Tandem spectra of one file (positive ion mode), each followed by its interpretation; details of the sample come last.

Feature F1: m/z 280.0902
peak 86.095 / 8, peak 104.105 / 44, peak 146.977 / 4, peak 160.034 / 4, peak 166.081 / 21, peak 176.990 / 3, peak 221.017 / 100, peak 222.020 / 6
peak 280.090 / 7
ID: Likely Glycero-3-phosphocholine, C[N+](C)(C)CCOP(=O)([O-])OCC(O)CO (C8H20NO6P, [M+Na]+). Likely class: Glycerophospholipids. Confidence 0.85. Eluted at 16 s.
Possible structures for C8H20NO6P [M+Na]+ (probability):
- 85% Glycero-3-phosphocholine, C[N+](C)(C)CCOP(=O)([O-])OCC(O)CO
- 7% beta-glycerylphosphocholine, C[N+](C)(C)CCOP(=O)([O-])OC(CO)CO
- 8% not listed
Fragment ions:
- m/z 280.090 precursor
- m/z 221.017 C5H11NaO6P+
- m/z 104.105 C5H14NO+ choline
- m/z 86.095 C5H12N+

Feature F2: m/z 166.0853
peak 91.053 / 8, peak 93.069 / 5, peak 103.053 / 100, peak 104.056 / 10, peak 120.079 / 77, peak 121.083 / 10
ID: Tentatively Phenylalanine, NC(Cc1ccccc1)C(=O)O (C9H11NO2, [M+H]+). Confidence 0.68. Eluted at 28 s.
Possible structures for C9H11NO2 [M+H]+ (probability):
- 68% Phenylalanine, NC(Cc1ccccc1)C(=O)O
- 32% not listed
Fragment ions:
- m/z 120.079 C8H10N+
- m/z 103.053 C8H7+
- m/z 93.069 C7H9+
- m/z 91.053 C7H7+

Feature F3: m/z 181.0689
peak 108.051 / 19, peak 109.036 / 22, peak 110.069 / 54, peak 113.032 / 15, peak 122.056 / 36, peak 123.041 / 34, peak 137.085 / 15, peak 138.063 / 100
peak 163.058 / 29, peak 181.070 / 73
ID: Precursor loses H2O to 163.058, HNCO to 138.063. No formula scored well. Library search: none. Eluted at 40 s.

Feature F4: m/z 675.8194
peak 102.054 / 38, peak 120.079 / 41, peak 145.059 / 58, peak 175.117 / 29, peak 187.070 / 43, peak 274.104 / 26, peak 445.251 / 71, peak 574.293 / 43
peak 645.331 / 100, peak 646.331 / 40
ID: Small ions: 102.054 C4H8NO2+. No formula scored well. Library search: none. Eluted at 190 s.

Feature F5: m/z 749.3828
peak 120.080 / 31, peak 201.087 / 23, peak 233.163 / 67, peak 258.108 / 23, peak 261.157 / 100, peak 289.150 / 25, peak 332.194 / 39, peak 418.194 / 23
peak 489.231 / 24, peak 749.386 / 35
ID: C34H53N8O11+; most likely C34H52N8O11 as [M+H]+. No structure assigned. Confidence 0.77. Eluted at 190 s.
Fragment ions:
- m/z 749.386 precursor
- m/z 233.163 C14H21N2O+
- m/z 120.080 C8H10N+

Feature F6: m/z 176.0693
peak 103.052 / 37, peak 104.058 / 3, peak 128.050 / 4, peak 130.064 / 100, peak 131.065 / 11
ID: Likely Indole-3-acetic acid, O=C(O)Cc1c[nH]c2ccccc12 (C10H9NO2, [M+H]+). Likely class: Indoles and derivatives. Confidence 0.71. Eluted at 198 s.
Possible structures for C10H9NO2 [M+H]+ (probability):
- 71% Indole-3-acetic acid, O=C(O)Cc1c[nH]c2ccccc12
- 29% not listed
Fragment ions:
- m/z 130.064 C9H8N+ indolylmethyl (quinolinium)
- m/z 128.050 C9H6N+
- m/z 103.052 C8H7+

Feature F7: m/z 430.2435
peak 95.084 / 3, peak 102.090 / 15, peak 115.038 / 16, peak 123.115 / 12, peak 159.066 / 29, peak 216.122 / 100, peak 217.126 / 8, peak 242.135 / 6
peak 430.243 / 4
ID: Likely COC(=O)CCC(=O)OCCN1C(C)(C)CC(OC(=O)CCC(=O)OC)CC1(C)C (C21H35NO8, [M+H]+). Likely class: Carboxylic acids and derivatives. Confidence 0.77. Eluted at 201 s.
Possible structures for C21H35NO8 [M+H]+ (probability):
- 77% COC(=O)CCC(=O)OCCN1C(C)(C)CC(OC(=O)CCC(=O)OC)CC1(C)C
- 23% not listed
Fragment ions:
- m/z 430.243 precursor
- m/z 242.135 C12H20NO4+
- m/z 216.122 C10H18NO4+
- m/z 159.066 C7H11O4+
- m/z 123.115 C9H15+
- m/z 115.038 C5H7O3+
- m/z 102.090 C5H12NO+

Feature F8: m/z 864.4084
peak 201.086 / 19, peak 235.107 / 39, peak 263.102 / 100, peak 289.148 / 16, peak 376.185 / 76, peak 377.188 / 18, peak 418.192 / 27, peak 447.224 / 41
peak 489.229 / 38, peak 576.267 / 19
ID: Ion formula probably C38H58N9O14+. Confidence 0.69. Eluted at 204 s.
Possible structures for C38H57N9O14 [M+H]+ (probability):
- 15% CC(C)CC(NC(=O)C(Cc1ccccc1)NC(=O)C(N)CC(=O)O)C(=O)NC(C)C(=O)NC(CCC(=O)O)C(=O)NCC(=O)NCC(=O)NCC(=O)NC(C(=O)O)C(C)C (in silico)
- 85% not listed
Fragment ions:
- m/z 235.107 C12H15N2O3+

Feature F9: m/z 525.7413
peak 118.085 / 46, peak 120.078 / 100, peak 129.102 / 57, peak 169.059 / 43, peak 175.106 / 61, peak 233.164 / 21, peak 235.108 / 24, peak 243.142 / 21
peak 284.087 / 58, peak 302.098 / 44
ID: Small ions: 118.085 C5H12NO2+. No formula scored well. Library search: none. Eluted at 206 s.

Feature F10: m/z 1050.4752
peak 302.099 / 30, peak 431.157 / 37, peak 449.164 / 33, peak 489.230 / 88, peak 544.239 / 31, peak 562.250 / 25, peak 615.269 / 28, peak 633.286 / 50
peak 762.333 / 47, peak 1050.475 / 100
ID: Ion formula probably C45H68N11O18+. Confidence 0.69. Eluted at 206 s.

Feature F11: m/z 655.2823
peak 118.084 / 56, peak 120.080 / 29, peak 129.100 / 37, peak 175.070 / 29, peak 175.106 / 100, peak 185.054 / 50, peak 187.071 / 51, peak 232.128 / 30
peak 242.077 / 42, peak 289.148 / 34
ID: Small ions: 118.084 C5H12NO2+. No formula scored well. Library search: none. Eluted at 207 s.

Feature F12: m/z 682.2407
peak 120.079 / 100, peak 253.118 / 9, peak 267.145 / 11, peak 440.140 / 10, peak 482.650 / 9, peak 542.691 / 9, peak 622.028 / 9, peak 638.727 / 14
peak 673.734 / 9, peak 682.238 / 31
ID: Tentative formulas, best first: C42H36NO8+ 0.10. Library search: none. Eluted at 214 s.

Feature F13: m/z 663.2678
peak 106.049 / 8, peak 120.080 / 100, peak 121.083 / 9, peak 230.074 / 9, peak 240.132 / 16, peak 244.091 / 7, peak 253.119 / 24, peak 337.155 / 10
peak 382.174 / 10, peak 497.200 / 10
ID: No formula scored well. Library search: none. Eluted at 216 s.

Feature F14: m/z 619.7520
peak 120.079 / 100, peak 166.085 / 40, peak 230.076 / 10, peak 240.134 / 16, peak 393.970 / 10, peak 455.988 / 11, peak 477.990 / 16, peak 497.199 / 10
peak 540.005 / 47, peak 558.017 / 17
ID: Likely inorganic or metal-containing ion. This scan alone may not settle the call. Confidence 0.77. Eluted at 224 s.

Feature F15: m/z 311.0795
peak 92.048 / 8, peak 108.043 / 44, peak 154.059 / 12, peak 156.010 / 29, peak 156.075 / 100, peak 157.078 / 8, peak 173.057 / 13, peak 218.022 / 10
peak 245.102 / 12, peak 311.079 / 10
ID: Likely Sulfadimethoxine, COc1cc(NS(=O)(=O)c2ccc(N)cc2)nc(OC)n1 (C12H14N4O4S, [M+H]+). Likely class: Benzene and substituted derivatives. Confidence 0.78. Eluted at 228 s.
Possible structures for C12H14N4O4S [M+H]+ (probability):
- 78% Sulfadimethoxine, COc1cc(NS(=O)(=O)c2ccc(N)cc2)nc(OC)n1
- 9% sulphamoprine, COc1cc(OC)nc(NS(=O)(=O)c2ccc(N)cc2)n1
- 5% Sulfadoxine, COc1ncnc(NS(=O)(=O)c2ccc(N)cc2)c1OC
- 8% not listed
Fragment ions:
- m/z 311.079 precursor
- m/z 245.102 C12H13N4O2+
- m/z 218.022 C6H8N3O4S+
- m/z 156.075 C6H10N3O2+
- m/z 156.010 C6H6NO2S+
- m/z 154.059 C6H8N3O2+
- m/z 108.043 C6H6NO+
- m/z 92.048 C6H6N+

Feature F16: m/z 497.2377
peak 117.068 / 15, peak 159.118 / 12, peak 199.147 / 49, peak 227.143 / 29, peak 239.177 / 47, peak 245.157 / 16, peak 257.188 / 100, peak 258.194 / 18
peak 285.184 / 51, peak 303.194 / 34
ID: C25H37O10+; most likely C25H36O10 as [M+H]+. No structure assigned. Confidence 0.86. Eluted at 229 s.
Fragment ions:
- m/z 303.194 C19H27O3+
- m/z 285.184 C19H25O2+
- m/z 257.188 C18H25O+
- m/z 239.177 C18H23+
- m/z 227.143 C16H19O+
- m/z 199.147 C15H19+
- m/z 117.068 C9H9+

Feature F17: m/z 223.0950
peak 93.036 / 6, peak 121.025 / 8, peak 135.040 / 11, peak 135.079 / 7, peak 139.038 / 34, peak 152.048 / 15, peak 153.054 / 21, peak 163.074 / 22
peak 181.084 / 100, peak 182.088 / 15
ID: Ion formula C12H15O4+; adduct and structure open. Likely class: Fatty Acyls. Confidence 1.00. Eluted at 277 s.
Possible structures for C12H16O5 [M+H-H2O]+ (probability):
- 30% CMPF, CCCc1oc(CCC(=O)O)c(C(=O)O)c1C
- 70% not listed
Fragment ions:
- m/z 181.084 C10H13O3+
- m/z 163.074 C10H11O2+
- m/z 153.054 C8H9O3+
- m/z 139.038 C7H7O3+
- m/z 135.079 C9H11O+

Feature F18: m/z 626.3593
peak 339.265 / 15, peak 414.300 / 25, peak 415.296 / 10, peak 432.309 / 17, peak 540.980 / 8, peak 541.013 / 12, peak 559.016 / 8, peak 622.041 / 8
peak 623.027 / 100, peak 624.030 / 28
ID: Ion formula C32H52NO11+; adduct and structure open. This scan alone may not settle the call. Much of the strong signal is not assigned to this ion. Eluted at 289 s.

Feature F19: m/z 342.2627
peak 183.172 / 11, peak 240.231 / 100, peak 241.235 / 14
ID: Ion formula probably C19H36NO4+. This scan alone may not settle the call. Confidence 0.78. Eluted at 312 s.
Fragment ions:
- m/z 240.231 C15H30NO+
- m/z 183.172 C12H23O+

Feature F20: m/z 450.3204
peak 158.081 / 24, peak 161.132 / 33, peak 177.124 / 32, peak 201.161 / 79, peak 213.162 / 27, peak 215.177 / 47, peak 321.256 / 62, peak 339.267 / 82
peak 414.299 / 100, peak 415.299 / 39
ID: Likely Glycoursodeoxycholic acid, CC(CCC(=O)NCC(=O)O)C1CCC2C3C(O)CC4CC(O)CCC4(C)C3CCC12C (C26H43NO5, [M+H]+). Likely class: Steroids and steroid derivatives. Confidence 0.83. Eluted at 318 s.
Possible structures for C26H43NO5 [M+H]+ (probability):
- 83% Glycoursodeoxycholic acid, CC(CCC(=O)NCC(=O)O)C1CCC2C3C(O)CC4CC(O)CCC4(C)C3CCC12C
- 3% glycodeoxycholic acid, CC(CCC(=O)NCC(=O)O)C1CCC2C3CCC4CC(O)CCC4(C)C3CC(O)C12C
- 14% not listed
Fragment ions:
- m/z 414.299 C26H40NO3+
- m/z 339.267 C24H35O+
- m/z 321.256 C24H33+
- m/z 215.177 C16H23+
- m/z 213.162 C16H21+
- m/z 201.161 C15H21+
- m/z 177.124 C12H17O+
- m/z 161.132 C12H17+
- m/z 158.081 C7H12NO3+

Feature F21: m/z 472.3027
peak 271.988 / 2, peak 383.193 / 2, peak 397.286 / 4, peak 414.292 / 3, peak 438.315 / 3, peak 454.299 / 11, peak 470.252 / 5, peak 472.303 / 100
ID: Ion formula C26H43NNaO5+; adduct and structure open. This scan alone may not settle the call. Eluted at 318 s.

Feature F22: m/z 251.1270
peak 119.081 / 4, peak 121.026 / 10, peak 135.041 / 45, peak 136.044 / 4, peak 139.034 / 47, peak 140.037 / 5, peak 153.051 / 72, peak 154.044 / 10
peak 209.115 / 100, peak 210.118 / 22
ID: Ion formula probably C14H19O4+. This ion alone may not settle the call. Much of the strong signal is not assigned to this ion. Eluted at 324 s.

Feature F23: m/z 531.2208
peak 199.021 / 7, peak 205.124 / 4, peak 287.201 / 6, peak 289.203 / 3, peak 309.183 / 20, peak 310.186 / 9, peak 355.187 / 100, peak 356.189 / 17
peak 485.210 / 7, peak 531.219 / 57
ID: C26H36NaO10+; most likely C26H36O10 as [M+Na]+. No structure assigned. Confidence 0.89. Eluted at 325 s.
Fragment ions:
- m/z 531.219 precursor
- m/z 485.210 C25H34NaO8+
- m/z 287.201 C19H27O2+

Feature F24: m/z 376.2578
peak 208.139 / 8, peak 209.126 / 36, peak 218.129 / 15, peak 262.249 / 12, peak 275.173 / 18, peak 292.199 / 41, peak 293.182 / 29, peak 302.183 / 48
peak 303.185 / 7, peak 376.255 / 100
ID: Tentatively CC(C)(C)C(=O)Nc1cc(NC(=O)C(C)(C)C)cc(NC(=O)C(C)(C)C)c1 (C21H33N3O3, [M+H]+). Likely class: Benzene and substituted derivatives. Confidence 0.70. Eluted at 327 s.
Possible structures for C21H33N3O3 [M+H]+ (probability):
- 70% CC(C)(C)C(=O)Nc1cc(NC(=O)C(C)(C)C)cc(NC(=O)C(C)(C)C)c1
- 30% not listed
Fragment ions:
- m/z 376.255 precursor
- m/z 302.183 C17H24N3O2+
- m/z 293.182 C16H25N2O3+
- m/z 292.199 C16H26N3O2+
- m/z 275.173 C16H23N2O2+
- m/z 209.126 C11H17N2O2+

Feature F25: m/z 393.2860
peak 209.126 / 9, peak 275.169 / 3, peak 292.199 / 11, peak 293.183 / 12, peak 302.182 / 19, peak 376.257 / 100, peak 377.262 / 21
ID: Tentatively CC(C)(C)C(=O)Nc1cc(NC(=O)C(C)(C)C)cc(NC(=O)C(C)(C)C)c1 (C21H33N3O3, [M+NH4]+). Likely class: Benzene and substituted derivatives. Confidence 0.67. Eluted at 328 s.
Possible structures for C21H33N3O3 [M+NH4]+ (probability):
- 67% CC(C)(C)C(=O)Nc1cc(NC(=O)C(C)(C)C)cc(NC(=O)C(C)(C)C)c1
- 5% N-[3,5-bis(2-methylbutanoylamino)phenyl]-2-methylbutanamide, CCC(C)C(=O)Nc1cc(NC(=O)C(C)CC)cc(NC(=O)C(C)CC)c1
- 28% not listed
Fragment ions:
- m/z 376.257 C21H34N3O3+
- m/z 293.183 C16H25N2O3+
- m/z 292.199 C16H26N3O2+
- m/z 209.126 C11H17N2O2+

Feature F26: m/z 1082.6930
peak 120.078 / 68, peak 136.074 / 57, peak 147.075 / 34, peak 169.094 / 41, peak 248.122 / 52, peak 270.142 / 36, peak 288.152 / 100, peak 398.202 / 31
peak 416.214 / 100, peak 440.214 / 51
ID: No formula scored well. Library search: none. Eluted at 345 s.

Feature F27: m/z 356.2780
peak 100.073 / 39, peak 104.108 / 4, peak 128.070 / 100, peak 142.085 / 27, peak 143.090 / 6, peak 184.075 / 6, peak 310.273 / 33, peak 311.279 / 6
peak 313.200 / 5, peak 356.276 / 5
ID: Likely 1-(3-dodecoxy-3-oxopropyl)pyrrolidine-2-carboxylic acid, CCCCCCCCCCCCOC(=O)CCN1CCCC1C(=O)O or a close isomer (C20H37NO4, [M+H]+). Likely class: Carboxylic acids and derivatives. Confidence 0.72. Eluted at 367 s.
Possible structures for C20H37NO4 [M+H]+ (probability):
- 72% 1-(3-dodecoxy-3-oxopropyl)pyrrolidine-2-carboxylic acid, CCCCCCCCCCCCOC(=O)CCN1CCCC1C(=O)O
- 28% not listed
Fragment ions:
- m/z 356.276 precursor
- m/z 310.273 C19H36NO2+
- m/z 142.085 C7H12NO2+
- m/z 128.070 C6H10NO2+
- m/z 104.108 C5H14NO+
- m/z 100.073 C5H10NO+

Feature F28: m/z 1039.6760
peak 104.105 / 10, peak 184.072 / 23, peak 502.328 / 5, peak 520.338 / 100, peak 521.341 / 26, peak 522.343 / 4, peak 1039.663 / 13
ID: Ion formula probably C52H101N2O14P2+. Much of the strong signal is not assigned to this ion. Eluted at 380 s.

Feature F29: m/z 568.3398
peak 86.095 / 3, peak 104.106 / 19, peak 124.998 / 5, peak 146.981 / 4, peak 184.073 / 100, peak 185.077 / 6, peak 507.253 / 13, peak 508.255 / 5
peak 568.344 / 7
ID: Likely the lipid LPC 22:6 (C30H50NO7P, [M+H]+). Confidence 0.84. Eluted at 380 s.
Fragment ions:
- m/z 124.998 C2H6O4P+
- m/z 104.106 C5H14NO+

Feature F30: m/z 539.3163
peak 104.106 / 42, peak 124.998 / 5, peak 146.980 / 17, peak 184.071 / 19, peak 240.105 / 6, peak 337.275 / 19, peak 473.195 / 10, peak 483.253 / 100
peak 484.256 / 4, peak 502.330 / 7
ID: Ion formula probably C26H49N2NaO6P+. This ion alone may not settle the call. Confidence 0.56. Eluted at 383 s.
Fragment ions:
- m/z 502.330 C26H49NO6P+
- m/z 483.253 C22H41N2NaO6P+
- m/z 104.106 C5H14NO+

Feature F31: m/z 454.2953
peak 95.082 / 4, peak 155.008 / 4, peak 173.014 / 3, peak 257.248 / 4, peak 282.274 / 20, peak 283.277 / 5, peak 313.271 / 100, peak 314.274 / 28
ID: Likely the lipid LPE 16:0 (C21H44NO7P, [M+H]+). Confidence 0.83. Eluted at 386 s.
Fragment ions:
- m/z 313.271 C19H37O3+
- m/z 282.274 C18H36NO+
- m/z 155.008 C3H8O5P+

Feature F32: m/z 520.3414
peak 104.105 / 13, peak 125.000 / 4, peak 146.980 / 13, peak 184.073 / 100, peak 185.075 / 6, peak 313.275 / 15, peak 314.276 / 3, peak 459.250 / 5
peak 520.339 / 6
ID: Tentatively the lipid LPC 18:2 (C26H50NO7P, [M+H]+). Confidence 0.54. Eluted at 388 s.
Fragment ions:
- m/z 520.339 precursor
- m/z 313.275 C19H37O3+
- m/z 125.000 C2H6O4P+
- m/z 104.105 C5H14NO+

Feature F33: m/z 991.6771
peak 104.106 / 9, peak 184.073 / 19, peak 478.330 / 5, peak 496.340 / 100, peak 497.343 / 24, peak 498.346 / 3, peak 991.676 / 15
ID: Ion formula C48H101N2O14P2+; adduct and structure open. This scan alone may not settle the call. Confidence 0.92. Eluted at 394 s.
Fragment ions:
- m/z 991.676 precursor
- m/z 104.106 C5H14NO+

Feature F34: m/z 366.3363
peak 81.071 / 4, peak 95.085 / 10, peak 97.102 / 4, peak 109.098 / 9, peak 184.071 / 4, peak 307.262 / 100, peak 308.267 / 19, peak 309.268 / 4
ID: C23H44NO2+; most likely C23H44NO2 as [M]+. No structure assigned. Confidence 0.89. Eluted at 402 s.
Fragment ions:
- m/z 307.262 C20H35O2+
- m/z 95.085 C7H11+

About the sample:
Sample origin: Homo sapiens
MS platform: maXis
Sample: material: plasma
Project: S aureus infection biomarkers
Keywords: GNPS, Metabolomics, plasma, human
MassIVE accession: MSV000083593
